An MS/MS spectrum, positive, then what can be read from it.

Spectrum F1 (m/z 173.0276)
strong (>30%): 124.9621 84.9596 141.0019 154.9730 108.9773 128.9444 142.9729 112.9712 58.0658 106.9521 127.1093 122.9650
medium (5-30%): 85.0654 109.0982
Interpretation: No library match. Formula: undetermined. Mass differences fit CH4O to 141.0019. RT = 644 s

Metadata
Mass spectrometer: 6545 Q-TOF LC/MS
Study design: Bronchoalveolar lavage fluid from mice with or without induced acute respiratory distress syndrome was analysed by untargeted metabolomics. ARDS mice were treated with engineered extracellular vesicles carrying IL-10 or IL-4, and compared with sham-treated and LPS-only mice and with healthy controls.
Sample: run type: blank
Data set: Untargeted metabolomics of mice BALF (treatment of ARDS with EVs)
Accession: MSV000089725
